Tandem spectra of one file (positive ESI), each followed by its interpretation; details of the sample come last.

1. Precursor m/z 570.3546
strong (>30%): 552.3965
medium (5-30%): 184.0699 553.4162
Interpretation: Ion formula C30H53NO7P+; adduct and structure open. This scan alone may not settle the call. Much of the strong signal is not assigned to this ion. Eluted at 7.0 min.

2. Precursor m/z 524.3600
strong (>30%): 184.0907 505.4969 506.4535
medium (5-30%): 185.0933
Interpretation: Ion formula probably C26H53NO7P+. The selected precursor is its M+2 isotope peak. Eluted at 7.8 min.

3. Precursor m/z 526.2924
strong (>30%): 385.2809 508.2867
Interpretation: Ion formula probably C30H36N7O2+. This scan alone may not settle the call. Eluted at 6.8 min.

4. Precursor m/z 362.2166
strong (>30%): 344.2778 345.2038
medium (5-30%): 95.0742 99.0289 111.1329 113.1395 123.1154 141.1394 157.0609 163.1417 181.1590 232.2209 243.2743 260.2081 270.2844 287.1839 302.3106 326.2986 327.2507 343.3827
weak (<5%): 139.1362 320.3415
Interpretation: Ion formula C17H32NO7+; adduct and structure open. This scan alone may not settle the call. Much of the strong signal is not assigned to this ion. Eluted at 7.0 min.

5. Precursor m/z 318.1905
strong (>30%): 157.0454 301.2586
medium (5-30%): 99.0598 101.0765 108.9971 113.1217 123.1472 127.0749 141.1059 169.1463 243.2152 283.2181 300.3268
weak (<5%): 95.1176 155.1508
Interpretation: Ion formula C15H28NO6+; adduct and structure open. This scan alone may not settle the call. Much of the strong signal is not assigned to this ion. Eluted at 6.4 min.

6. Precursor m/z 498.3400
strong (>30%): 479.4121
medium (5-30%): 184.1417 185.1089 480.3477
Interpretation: Ion formula probably C27H48NO7+. This scan alone may not settle the call. Much of the strong signal is not assigned to this ion. Eluted at 7.5 min.

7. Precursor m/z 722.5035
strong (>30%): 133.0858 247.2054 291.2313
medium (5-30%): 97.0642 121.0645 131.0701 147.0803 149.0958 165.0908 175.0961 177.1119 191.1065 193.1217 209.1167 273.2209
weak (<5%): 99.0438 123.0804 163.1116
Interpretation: [M+NH4]+ of C37H68O12; a weak lead is CCCCCCCCCc1ccc(OCCOCCOCCOCCOCCOCCOCCOCCOCCOCCOCCO)cc1 or something close to it. Likely class: Phenol ethers. Eluted at 6.5 min.
Ranked candidates for C37H68O12 [M+NH4]+: CCCCCCCCCc1ccc(OCCOCCOCCOCCOCCOCCOCCOCCOCCOCCOCCO)cc1: 39%; CCCCCCC(C)(C)c1ccc(OCCOCCOCCOCCOCCOCCOCCOCCOCCOCCOCCO)cc1: 5%; CCC(C)CCC(CC)c1ccc(OCCOCCOCCOCCOCCOCCOCCOCCOCCOCCOCCO)cc1: 5%; CCCCCC(C)(CC)c1ccc(OCCOCCOCCOCCOCCOCCOCCOCCOCCOCCOCCO)cc1: 4%; something else: 47%
Annotated peaks: 291.2313 C19H31O2+; 273.2209 C19H29O+; 247.2054 C17H27O+; 209.1167 C12H17O3+; 193.1217 C12H17O2+; 191.1065 C12H15O2+; 177.1119 C8H17O4+; 175.0961 C8H15O4+; 165.0908 C10H13O2+; 163.1116 C11H15O+; 149.0958 C10H13O+; 147.0803 C10H11O+; 133.0858 C6H13O3+; 131.0701 C6H11O3+; 123.0804 C8H11O+; 121.0645 C8H9O+; 99.0438 C5H7O2+; 97.0642 C6H9O+

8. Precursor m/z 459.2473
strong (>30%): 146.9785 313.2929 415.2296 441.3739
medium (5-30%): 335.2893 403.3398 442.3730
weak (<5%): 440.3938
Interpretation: Ion formula probably C21H41NaO7P+. This scan alone may not settle the call. Eluted at 7.6 min.

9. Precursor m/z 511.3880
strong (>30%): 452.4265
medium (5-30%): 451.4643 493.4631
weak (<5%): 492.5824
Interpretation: Ion formula probably C32H51N2O3+. This ion alone may not settle the call. Eluted at 7.9 min.

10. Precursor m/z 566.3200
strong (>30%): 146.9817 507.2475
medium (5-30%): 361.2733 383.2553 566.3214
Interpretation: Probably LPC 20:4, C28H50NO7P, as [M+Na]+. Eluted at 6.6 min.
Annotated peaks: 566.3214 C28H50NNaO7P+ precursor; 507.2475 C25H41NaO7P+ (loss of C3H9N); 361.2733 C23H37O3+; 146.9817 C2H5NaO4P+

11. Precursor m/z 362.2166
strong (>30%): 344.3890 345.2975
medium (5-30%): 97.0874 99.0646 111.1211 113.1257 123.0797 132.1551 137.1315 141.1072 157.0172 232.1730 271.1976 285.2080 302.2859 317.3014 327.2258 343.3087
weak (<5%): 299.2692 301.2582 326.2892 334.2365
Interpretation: Ion formula C17H32NO7+; adduct and structure open. This scan alone may not settle the call. Much of the strong signal is not assigned to this ion. Eluted at 7.7 min.

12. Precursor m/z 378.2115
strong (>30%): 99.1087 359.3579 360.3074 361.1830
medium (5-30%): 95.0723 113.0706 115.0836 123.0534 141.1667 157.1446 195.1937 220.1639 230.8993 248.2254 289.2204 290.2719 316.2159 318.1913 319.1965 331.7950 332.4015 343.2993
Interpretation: Losses from the precursor: C2H4O2 to 318.1913. Small ions: 157.1446 C7H17N4+, 113.0706 C5H9N2O+. Eluted at 7.4 min.

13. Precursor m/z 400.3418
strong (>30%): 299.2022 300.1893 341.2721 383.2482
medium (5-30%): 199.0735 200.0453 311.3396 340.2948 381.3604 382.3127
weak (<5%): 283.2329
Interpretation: Ion formula probably C23H46NO4+. Much of the strong signal is not assigned to this ion. Eluted at 7.4 min.

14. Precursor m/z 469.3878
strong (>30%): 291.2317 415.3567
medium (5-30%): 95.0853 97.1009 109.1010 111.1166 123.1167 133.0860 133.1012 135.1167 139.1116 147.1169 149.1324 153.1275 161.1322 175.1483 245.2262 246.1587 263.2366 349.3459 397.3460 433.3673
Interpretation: Likely formula C28H52O5 ([M+H]+, ion C28H53O5+). Eluted at 7.1 min.
Annotated peaks: 433.3673 C28H49O3+ (loss of 2 H2O); 415.3567 C28H47O2+ (loss of 3 H2O); 397.3460 C28H45O+ (loss of H8O4); 349.3459 C24H45O+; 263.2366 C18H31O+; 245.2262 C18H29+; 175.1483 C13H19+; 161.1322 C12H17+; 153.1275 C10H17O+; 149.1324 C11H17+; 147.1169 C11H15+; 139.1116 C9H15O+; 135.1167 C10H15+; 133.1012 C10H13+; 123.1167 C9H15+; 111.1166 C8H15+; 109.1010 C8H13+; 97.1009 C7H13+; 95.0853 C7H11+

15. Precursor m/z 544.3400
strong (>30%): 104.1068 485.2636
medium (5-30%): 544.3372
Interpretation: Probably LPC 20:4, C28H50NO7P, as [M+H]+. Eluted at 7.8 min.
Annotated peaks: 544.3372 C28H51NO7P+ precursor; 485.2636 C25H42O7P+ (loss of C3H9N); 104.1068 C5H14NO+

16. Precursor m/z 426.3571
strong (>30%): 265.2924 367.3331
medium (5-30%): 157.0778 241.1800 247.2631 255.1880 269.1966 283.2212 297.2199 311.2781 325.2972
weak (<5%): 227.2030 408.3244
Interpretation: Ion formula probably C25H48NO4+. This scan alone may not settle the call. Eluted at 7.5 min.

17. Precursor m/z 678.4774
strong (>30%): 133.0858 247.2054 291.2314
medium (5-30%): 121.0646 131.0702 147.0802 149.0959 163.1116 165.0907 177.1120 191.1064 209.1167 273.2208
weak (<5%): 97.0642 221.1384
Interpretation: [M+NH4]+ of C35H64O11; a weak lead is CCCCCCCCCc1ccc(OCCOCCOCCOCCOCCOCCOCCOCCOCCOCCO)cc1 or something close to it. Likely class: Phenol ethers. Eluted at 6.5 min.
Ranked candidates for C35H64O11 [M+NH4]+: CCCCCCCCCc1ccc(OCCOCCOCCOCCOCCOCCOCCOCCOCCOCCO)cc1: 34%; CC(C)CC(C)CC(C)c1ccc(OCCOCCOCCOCCOCCOCCOCCOCCOCCOCCO)cc1: 6%; CCC(C)CCC(CC)c1ccc(OCCOCCOCCOCCOCCOCCOCCOCCOCCOCCO)cc1: 6%; CCCCCCC(C)(C)c1ccc(OCCOCCOCCOCCOCCOCCOCCOCCOCCOCCO)cc1: 4%; CC(C)CCCCCCc1ccc(OCCOCCOCCOCCOCCOCCOCCOCCOCCOCCO)cc1: 3%; something else: 47%
Annotated peaks: 291.2314 C19H31O2+; 273.2208 C19H29O+; 247.2054 C17H27O+; 221.1384 C10H21O5+; 209.1167 C12H17O3+; 191.1064 C12H15O2+; 177.1120 C8H17O4+; 165.0907 C10H13O2+; 163.1116 C11H15O+; 149.0959 C10H13O+; 147.0802 C10H11O+; 133.0858 C6H13O3+; 131.0702 C6H11O3+; 121.0646 C8H9O+; 97.0642 C6H9O+

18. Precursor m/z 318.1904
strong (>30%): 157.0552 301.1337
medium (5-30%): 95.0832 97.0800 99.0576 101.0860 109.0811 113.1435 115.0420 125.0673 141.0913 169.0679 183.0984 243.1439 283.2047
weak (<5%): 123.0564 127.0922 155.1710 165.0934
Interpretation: Ion formula C15H28NO6+; adduct and structure open. This scan alone may not settle the call. Much of the strong signal is not assigned to this ion. Eluted at 7.3 min.

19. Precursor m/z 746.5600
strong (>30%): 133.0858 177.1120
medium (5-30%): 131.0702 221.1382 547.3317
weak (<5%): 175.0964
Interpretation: [M+NH4]+ of C37H76O13; a weak lead is CCCCCCCCCCCCCOCCOCCOCCOCCOCCOCCOCCOCCOCCOCCOCCOCCO or something close to it. Likely class: Organooxygen compounds. Eluted at 7.2 min.
Ranked candidates for C37H76O13 [M+NH4]+: CCCCCCCCCCCCCOCCOCCOCCOCCOCCOCCOCCOCCOCCOCCOCCOCCO: 35%; CC(C)CCCCCCCCCCOCCOCCOCCOCCOCCOCCOCCOCCOCCOCCOCCOCCO: 6%; something else: 59%
Annotated peaks: 547.3317 C24H51O13+; 221.1382 C10H21O5+; 177.1120 C8H17O4+; 175.0964 C8H15O4+; 133.0858 C6H13O3+; 131.0702 C6H11O3+

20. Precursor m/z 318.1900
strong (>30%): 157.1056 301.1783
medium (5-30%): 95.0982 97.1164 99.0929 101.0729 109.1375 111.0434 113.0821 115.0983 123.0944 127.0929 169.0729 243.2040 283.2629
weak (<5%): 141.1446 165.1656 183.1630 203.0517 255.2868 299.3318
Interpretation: Ion formula C15H28NO6+; adduct and structure open. This scan alone may not settle the call. Much of the strong signal is not assigned to this ion. Eluted at 6.8 min.

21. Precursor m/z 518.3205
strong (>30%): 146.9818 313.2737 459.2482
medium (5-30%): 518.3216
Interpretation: Tentatively the lipid LPC 16:0 (C24H50NO7P, [M+Na]+). Eluted at 7.3 min.
Annotated peaks: 518.3216 C24H50NNaO7P+ precursor; 459.2482 C21H41NaO7P+ (loss of C3H9N); 313.2737 C19H37O3+; 146.9818 C2H5NaO4P+

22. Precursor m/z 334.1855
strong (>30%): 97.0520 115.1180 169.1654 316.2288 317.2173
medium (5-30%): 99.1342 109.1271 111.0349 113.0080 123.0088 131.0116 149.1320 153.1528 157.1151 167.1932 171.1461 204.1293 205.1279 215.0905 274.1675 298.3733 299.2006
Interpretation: Ion formula probably C15H28NO7+. This scan alone may not settle the call. Eluted at 7.5 min.

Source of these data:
Organism: Homo sapiens
MS platform: LTQ Velos ETD
Study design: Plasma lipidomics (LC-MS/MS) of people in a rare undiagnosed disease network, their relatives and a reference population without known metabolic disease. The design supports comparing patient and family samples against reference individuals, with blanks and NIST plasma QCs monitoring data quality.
Material: blood plasma
Clinical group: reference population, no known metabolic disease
Method: LC-MS/MS lipidomics positive mode
Dataset: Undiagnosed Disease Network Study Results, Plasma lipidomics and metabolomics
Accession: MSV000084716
